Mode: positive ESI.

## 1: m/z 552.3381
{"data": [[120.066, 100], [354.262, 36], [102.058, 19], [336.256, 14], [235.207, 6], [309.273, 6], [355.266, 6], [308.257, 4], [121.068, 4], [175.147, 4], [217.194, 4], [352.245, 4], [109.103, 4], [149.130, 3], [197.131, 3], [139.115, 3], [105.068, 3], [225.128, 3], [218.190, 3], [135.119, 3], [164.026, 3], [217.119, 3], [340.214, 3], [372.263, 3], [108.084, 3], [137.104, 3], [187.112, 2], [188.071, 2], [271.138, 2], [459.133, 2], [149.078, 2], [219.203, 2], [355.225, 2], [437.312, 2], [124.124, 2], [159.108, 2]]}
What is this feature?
Best ion formula, uncertain: C26H50NO11+. Confidence 0.79. tR 3.7 min.
Peaks:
120.066 = C4H10NO3+
235.207 = C16H27O+
308.257 = C19H34NO2+
354.262 = C20H36NO4+

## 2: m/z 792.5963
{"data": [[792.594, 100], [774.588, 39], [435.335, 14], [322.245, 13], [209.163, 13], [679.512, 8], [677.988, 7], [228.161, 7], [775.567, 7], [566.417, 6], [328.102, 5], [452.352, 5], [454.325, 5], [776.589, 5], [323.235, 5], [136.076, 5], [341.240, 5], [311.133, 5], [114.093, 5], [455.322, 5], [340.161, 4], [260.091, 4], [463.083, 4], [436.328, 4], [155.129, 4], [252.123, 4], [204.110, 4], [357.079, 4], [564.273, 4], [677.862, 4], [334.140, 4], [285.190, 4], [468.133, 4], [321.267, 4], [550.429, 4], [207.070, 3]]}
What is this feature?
Losses from the precursor: H2O to 774.588. Fragments with one fitting formula: 114.093 C6H12NO+. tR 3.6 min.

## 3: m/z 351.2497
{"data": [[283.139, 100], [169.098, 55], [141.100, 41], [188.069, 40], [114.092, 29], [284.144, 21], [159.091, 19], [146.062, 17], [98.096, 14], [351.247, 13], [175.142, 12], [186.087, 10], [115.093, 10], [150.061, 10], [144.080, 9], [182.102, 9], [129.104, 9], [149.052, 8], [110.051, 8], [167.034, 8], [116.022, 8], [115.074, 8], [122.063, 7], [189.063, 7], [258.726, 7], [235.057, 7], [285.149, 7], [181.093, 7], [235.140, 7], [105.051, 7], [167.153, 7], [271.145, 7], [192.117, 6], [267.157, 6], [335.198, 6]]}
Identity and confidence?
Fragments with one fitting formula: 129.104 C6H13N2O+, 98.096 C6H12N+. tR 3.5 min.

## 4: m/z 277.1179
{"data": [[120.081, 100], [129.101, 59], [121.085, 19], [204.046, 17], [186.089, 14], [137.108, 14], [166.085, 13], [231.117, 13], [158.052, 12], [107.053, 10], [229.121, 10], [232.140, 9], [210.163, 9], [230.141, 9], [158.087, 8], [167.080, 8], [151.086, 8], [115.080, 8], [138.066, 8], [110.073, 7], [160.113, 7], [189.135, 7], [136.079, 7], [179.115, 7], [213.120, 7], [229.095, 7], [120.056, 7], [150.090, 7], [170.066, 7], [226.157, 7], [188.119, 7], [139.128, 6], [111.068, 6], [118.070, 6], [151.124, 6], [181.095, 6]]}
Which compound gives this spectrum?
Best ion formula, uncertain: C14H17N2O4+. Confidence 0.60. tR 2.7 min.
Peaks:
120.081 = C8H10N+
129.101 = C6H13N2O+
137.108 = C8H13N2+
151.086 = C8H11N2O+
160.113 = C11H14N+
166.085 = C9H12NO2+

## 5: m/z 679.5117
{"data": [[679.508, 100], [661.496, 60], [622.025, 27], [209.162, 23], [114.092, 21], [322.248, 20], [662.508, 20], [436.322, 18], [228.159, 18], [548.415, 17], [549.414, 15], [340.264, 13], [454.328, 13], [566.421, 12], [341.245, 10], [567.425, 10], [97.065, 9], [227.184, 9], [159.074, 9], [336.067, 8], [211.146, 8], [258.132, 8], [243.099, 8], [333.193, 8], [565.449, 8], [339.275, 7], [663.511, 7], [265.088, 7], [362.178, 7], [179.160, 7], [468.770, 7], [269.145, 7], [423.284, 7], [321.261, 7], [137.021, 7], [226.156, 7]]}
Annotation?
Best ion formula, uncertain: C36H67N6O6+. A better scan would help confirm this. Confidence 0.79. tR 3.5 min.
Peaks:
97.065 = C6H9O+
114.092 = C6H12NO+
209.162 = C7H21N4O3+
211.146 = C11H19N2O2+
226.156 = C11H20N3O2+
269.145 = C8H21N4O6+
333.193 = C17H25N4O3+
340.264 = C23H34NO+
362.178 = C23H24NO3+
423.284 = C23H39N2O5+
436.322 = C24H42N3O4+
454.328 = C24H44N3O5+
548.415 = C30H54N5O4+
679.508 = C36H67N6O6+ precursor

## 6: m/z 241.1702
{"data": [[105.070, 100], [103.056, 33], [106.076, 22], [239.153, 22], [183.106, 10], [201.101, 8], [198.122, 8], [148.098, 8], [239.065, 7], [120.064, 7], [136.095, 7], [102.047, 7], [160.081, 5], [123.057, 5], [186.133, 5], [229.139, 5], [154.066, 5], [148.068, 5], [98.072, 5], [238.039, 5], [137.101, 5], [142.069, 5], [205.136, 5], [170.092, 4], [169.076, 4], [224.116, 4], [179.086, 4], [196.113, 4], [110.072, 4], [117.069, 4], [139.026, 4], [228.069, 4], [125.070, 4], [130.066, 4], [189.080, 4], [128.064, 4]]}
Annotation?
C16H21N2+; most likely C16H20N2 as [M+H]+. No structure assigned. Confidence 0.84. tR 2.9 min.
Peaks:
105.070 = C8H9+
154.066 = C11H8N+
169.076 = C11H9N2+
196.113 = C14H14N+

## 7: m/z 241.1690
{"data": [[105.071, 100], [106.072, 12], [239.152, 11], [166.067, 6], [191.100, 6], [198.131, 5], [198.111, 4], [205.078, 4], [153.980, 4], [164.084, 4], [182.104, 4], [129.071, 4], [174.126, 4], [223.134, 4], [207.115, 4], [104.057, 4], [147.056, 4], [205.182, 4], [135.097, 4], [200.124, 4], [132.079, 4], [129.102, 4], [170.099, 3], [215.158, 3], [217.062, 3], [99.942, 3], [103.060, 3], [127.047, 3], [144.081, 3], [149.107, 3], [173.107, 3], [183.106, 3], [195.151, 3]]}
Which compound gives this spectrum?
C16H21N2+; most likely C16H20N2 as [M+H]+. No structure assigned. A better scan would help confirm this. Confidence 0.78. tR 2.8 min.
Peaks:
105.071 = C8H9+
129.071 = C10H9+

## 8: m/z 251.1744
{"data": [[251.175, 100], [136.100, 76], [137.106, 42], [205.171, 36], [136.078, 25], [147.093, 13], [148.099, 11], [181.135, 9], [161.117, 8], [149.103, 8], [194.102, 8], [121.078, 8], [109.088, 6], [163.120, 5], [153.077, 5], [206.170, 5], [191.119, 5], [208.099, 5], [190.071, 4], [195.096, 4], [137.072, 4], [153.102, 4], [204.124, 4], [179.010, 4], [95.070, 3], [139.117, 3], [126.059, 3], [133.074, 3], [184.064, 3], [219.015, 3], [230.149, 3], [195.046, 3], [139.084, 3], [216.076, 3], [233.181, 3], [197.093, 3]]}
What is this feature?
C14H23N2O2+; most likely C14H22N2O2 as [M+H]+. No structure assigned. A better scan would help confirm this. Confidence 0.78. tR 3.3 min.
Peaks:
137.072 = C7H9N2O+
147.093 = C9H11N2+
153.102 = C8H13N2O+
181.135 = C10H17N2O+
191.119 = C11H15N2O+
205.171 = C13H21N2+
251.175 = C14H23N2O2+ precursor
Possible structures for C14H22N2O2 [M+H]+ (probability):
2-[4-(dimethylamino)anilino]-4-methylpentanoic acid, CC(C)CC(Nc1ccc(N(C)C)cc1)C(=O)O (10%)
2-[3-(dimethylamino)anilino]hexanoic acid, CCCCC(Nc1cccc(N(C)C)c1)C(=O)O (3%)
other (87%)

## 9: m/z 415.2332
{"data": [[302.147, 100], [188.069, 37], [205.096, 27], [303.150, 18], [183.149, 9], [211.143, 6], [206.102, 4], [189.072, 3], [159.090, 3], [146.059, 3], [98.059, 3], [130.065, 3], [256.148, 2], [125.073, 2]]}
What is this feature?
The ion is C22H31N4O4+. tR 3.3 min.

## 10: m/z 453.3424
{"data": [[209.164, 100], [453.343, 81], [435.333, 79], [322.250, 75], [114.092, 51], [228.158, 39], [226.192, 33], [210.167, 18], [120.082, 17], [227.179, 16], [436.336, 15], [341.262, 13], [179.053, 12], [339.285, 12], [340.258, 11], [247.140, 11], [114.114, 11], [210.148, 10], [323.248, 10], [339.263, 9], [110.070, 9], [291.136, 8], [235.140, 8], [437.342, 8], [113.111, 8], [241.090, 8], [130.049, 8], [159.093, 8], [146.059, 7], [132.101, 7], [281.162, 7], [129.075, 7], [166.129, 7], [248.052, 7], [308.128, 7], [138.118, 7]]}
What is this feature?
The ion is C24H45N4O4+. Likely class: Lactams. A better scan would help confirm this. Confidence 0.97. tR 3.1 min.
Peaks:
110.070 = C5H8N3+
114.092 = C6H12NO+
120.082 = C8H10N+
159.093 = C10H11N2+
209.164 = C12H21N2O+
226.192 = C12H24N3O+
227.179 = C17H23+
235.140 = C8H19N4O4+
247.140 = C9H19N4O4+
281.162 = C13H21N4O3+
322.250 = C18H32N3O2+
339.263 = C19H35N2O3+
340.258 = C18H34N3O3+
341.262 = C22H33N2O+
435.333 = C24H43N4O3+
453.343 = C24H45N4O4+ precursor

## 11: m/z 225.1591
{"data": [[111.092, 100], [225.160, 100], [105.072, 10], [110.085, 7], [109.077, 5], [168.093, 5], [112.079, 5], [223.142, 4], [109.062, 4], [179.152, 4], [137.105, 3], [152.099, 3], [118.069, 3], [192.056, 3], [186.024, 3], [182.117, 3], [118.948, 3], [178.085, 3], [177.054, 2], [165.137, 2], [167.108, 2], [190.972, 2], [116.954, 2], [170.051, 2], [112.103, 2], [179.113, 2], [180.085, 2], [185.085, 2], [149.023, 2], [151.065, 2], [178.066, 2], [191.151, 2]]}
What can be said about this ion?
C12H21N2O2+; most likely C12H20N2O2 as [M+H]+. No structure assigned. A better scan would help confirm this. Confidence 0.73. tR 2.8 min.
Peaks:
109.077 = C6H9N2+
111.092 = C6H11N2+
225.160 = C12H21N2O2+ precursor

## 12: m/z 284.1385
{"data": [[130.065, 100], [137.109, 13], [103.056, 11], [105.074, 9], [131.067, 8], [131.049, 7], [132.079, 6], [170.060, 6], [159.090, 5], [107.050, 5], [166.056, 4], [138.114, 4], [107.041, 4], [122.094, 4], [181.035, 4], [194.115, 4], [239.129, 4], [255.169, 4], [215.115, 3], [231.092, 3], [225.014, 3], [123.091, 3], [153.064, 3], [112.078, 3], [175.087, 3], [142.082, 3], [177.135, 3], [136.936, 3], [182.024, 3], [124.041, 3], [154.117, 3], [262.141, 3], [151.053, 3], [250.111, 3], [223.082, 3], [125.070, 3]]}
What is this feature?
[M+H]+ of C16H17N3O2; a weak lead is cyclo(L-Trp-L-Pro), O=C1NC(Cc2c[nH]c3ccccc23)C(=O)N2CCCC12 or something close to it. Confidence 0.57. tR 3.2 min.
Peaks:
107.050 = C7H7O+
130.065 = C9H8N+
131.049 = C9H7O+
137.109 = C8H13N2+
170.060 = C11H8NO+
Possible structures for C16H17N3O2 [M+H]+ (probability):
cyclo(L-Trp-L-Pro), O=C1NC(Cc2c[nH]c3ccccc23)C(=O)N2CCCC12 (57%)
CC=C1NC(=O)C(Cc2c[nH]c3ccccc23)N(C)C1=O (3%)
other (40%)

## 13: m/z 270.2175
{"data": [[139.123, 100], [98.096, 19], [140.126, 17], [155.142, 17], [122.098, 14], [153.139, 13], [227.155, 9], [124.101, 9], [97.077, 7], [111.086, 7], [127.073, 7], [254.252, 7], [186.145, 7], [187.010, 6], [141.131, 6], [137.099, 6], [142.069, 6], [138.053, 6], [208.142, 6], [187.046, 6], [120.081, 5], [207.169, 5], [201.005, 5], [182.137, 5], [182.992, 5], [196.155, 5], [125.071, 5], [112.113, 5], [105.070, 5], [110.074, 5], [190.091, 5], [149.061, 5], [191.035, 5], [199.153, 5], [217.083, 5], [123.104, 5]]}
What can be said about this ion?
Fragments with one fitting formula: 139.123 C8H15N2+, 122.098 C8H12N+, 120.081 C8H10N+, 98.096 C6H12N+, 97.077 C5H9N2+. Tentative formulas, best first: C14H28N3O2+, score 0.17. tR 3.1 min.

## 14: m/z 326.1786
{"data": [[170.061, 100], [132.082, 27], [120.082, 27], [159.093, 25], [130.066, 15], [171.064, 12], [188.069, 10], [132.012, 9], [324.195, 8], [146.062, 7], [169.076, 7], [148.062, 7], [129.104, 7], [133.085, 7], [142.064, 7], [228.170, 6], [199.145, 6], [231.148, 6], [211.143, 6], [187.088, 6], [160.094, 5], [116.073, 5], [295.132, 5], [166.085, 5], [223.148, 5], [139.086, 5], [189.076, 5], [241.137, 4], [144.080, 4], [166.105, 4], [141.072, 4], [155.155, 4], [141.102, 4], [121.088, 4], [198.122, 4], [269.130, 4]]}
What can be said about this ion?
Fragments with one fitting formula: 132.082 C9H10N+, 130.066 C9H8N+, 129.104 C6H13N2O+, 120.082 C8H10N+. tR 3.0 min.

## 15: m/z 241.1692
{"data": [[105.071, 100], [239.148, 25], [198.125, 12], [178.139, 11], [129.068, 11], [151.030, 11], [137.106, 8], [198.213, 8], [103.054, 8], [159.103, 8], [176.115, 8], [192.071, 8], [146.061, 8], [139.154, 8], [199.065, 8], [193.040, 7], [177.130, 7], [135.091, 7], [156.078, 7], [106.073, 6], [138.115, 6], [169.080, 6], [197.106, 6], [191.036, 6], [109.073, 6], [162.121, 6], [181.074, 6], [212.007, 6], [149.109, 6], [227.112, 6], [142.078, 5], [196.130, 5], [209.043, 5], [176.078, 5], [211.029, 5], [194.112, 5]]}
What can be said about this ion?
Best ion formula, uncertain: C16H21N2+. Confidence 0.60. tR 2.9 min.
Peaks:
103.054 = C8H7+
105.071 = C8H9+
135.091 = C8H11N2+
137.106 = C8H13N2+
149.109 = C9H13N2+

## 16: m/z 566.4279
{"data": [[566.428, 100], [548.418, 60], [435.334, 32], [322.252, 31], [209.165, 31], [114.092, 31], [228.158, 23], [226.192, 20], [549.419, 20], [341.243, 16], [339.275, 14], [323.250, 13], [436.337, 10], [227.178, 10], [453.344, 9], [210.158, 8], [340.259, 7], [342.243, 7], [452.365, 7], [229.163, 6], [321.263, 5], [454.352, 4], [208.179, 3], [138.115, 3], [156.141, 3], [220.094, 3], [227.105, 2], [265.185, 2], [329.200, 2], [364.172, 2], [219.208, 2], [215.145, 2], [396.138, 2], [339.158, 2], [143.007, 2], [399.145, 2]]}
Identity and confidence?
[M+H]+ of C30H55N5O5; best candidate, uncertain: O=C1CCCCCNC(=O)CCCCCNC(=O)CCCCCNC(=O)CCCCCNC(=O)CCCCCN1. Confidence 0.55. tR 3.3 min.
Peaks:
114.092 = C6H12NO+
208.179 = C7H22N5O2+
209.165 = C12H21N2O+
210.158 = C6H20N5O3+
220.094 = C7H14N3O5+
226.192 = C12H24N3O+
227.105 = C10H15N2O4+
227.178 = C12H23N2O2+
321.263 = C17H37O5+
322.252 = C18H32N3O2+
339.275 = C18H35N4O2+
341.243 = C18H33N2O4+
435.334 = C24H43N4O3+
452.365 = C29H46N3O+
453.344 = C24H45N4O4+
548.418 = C30H54N5O4+
566.428 = C30H56N5O5+ precursor
Possible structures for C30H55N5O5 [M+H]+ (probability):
O=C1CCCCCNC(=O)CCCCCNC(=O)CCCCCNC(=O)CCCCCNC(=O)CCCCCN1 (55%)
other (45%)

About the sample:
Species: Bacillus subtilis
MS platform: maXis
Run details: strain: EA-CB0015; genotype: morphotype T
Title: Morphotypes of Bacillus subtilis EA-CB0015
